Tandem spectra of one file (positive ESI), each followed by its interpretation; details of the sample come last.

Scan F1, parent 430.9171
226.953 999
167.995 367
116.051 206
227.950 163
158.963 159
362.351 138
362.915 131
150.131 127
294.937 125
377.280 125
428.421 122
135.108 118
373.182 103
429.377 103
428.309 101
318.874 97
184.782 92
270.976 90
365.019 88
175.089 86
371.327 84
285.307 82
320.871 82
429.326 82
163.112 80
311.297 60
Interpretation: Reads as inorganic or metal-containing ion. A better scan would help confirm this. Confidence 0.65. Elutes at 14.1 min.

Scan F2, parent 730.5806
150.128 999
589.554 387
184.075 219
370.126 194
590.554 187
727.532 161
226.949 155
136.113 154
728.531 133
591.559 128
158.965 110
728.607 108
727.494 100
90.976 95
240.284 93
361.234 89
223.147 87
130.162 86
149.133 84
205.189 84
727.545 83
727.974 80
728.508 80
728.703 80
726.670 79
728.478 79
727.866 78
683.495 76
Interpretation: Best ion formula, uncertain: C41H81NO7P+. Confidence 0.58. Elutes at 14.5 min.
Assigned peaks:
  589.554: C39H73O3+ (loss of C2H8NO4P)
  361.234: C22H33O4+
  150.128: C10H16N+
  149.133: C11H17+
  136.113: C9H14N+

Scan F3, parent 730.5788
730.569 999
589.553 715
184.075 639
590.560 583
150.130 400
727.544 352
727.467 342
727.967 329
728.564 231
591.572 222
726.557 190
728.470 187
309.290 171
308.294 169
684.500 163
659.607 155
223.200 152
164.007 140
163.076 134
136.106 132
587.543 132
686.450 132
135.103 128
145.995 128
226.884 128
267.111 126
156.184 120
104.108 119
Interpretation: Best ion formula, uncertain: C41H81NO7P+. Elutes at 13.6 min.

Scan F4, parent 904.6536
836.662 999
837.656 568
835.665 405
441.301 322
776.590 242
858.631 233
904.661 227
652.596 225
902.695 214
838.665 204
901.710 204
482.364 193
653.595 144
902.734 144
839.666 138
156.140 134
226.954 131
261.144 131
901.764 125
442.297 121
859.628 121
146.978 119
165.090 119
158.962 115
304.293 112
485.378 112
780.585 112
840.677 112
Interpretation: Mass differences fit CH3NO to 859.628. By mass alone: 156.140 C9H18NO+. Elutes at 13.6 min.

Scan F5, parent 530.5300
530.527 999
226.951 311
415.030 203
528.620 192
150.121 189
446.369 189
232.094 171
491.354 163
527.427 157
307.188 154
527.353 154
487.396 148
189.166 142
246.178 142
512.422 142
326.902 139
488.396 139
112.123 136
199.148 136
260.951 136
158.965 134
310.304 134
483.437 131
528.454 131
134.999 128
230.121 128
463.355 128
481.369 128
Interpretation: Best ion formula, uncertain: C34H69NNaO+. Another ion of the same compound would help confirm this. Some main peaks are unassigned, so the spectrum may be mixed. Elutes at 13.9 min.

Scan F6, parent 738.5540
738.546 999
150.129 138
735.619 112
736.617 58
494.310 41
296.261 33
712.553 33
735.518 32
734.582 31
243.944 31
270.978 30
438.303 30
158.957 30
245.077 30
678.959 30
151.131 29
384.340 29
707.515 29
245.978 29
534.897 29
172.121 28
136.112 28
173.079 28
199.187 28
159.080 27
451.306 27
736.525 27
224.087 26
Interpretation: Best ion formula, uncertain: C40H77NNaO9+. Another ion of the same compound would help confirm this. Elutes at 13.8 min.

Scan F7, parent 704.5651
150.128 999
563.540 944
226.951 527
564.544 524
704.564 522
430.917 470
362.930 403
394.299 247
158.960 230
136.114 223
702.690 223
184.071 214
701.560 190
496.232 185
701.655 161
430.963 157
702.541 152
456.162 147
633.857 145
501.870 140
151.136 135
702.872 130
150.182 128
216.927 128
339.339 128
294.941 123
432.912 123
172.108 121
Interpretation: Best ion formula, uncertain: C39H79NO7P+. A better scan would help confirm this. Some main peaks are unassigned, so the spectrum may be mixed. Elutes at 14.5 min.

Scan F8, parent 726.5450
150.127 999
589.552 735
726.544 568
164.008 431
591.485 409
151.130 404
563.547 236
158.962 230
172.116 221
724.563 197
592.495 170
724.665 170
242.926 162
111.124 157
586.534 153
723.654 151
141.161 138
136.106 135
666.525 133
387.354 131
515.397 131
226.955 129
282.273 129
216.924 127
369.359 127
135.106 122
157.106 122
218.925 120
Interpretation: Best ion formula, uncertain: C39H78NNaO7P+. Another ion of the same compound would help confirm this. Elutes at 14.5 min.

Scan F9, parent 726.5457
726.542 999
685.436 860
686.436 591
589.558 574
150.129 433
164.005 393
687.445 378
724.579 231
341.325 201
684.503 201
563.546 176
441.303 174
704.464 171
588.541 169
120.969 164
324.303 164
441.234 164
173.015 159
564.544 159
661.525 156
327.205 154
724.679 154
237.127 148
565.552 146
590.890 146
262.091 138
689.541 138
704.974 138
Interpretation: Best ion formula, uncertain: C39H78NNaO7P+. Another ion of the same compound would help confirm this. Elutes at 13.6 min.

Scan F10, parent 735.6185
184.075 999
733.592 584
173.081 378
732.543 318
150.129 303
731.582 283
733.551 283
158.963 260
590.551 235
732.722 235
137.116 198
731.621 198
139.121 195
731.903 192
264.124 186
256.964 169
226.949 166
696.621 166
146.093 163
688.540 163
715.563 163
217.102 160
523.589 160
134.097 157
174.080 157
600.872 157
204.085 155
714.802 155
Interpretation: By mass alone: 150.129 C10H16N+, 134.097 C9H12N+. Elutes at 13.8 min.

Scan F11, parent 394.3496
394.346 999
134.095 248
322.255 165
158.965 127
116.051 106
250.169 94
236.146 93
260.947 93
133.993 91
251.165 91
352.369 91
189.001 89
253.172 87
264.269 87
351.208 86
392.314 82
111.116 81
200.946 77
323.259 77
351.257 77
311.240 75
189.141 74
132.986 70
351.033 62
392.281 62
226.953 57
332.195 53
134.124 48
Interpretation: Best ion formula, uncertain: C28H44N+. A better scan would help confirm this. Elutes at 13.9 min.

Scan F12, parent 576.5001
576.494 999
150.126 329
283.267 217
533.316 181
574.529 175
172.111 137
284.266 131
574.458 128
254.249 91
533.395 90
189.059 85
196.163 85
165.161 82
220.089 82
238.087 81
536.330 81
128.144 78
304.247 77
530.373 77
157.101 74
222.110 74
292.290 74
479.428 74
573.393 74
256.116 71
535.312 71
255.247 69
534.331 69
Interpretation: Best ion formula, uncertain: C34H67NNaO4+. Another ion of the same compound would help confirm this. Elutes at 14.0 min.

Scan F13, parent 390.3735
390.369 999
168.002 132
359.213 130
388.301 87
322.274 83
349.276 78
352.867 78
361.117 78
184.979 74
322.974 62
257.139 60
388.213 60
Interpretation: Best ion formula, uncertain: C24H49NNaO+. Another ion of the same compound would help confirm this. Elutes at 14.3 min.

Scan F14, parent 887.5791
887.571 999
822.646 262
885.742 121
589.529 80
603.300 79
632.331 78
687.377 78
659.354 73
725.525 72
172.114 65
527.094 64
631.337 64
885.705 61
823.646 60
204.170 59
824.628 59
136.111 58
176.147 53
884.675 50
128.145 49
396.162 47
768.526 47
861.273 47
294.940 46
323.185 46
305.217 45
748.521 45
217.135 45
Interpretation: Mass differences fit C6H10O5 to 725.525. By mass alone: 128.145 C8H18N+. Elutes at 14.0 min.

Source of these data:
Species: Streptococcus parasanguinis
Acquired on: maXis
Material: biofilm extract
Dataset: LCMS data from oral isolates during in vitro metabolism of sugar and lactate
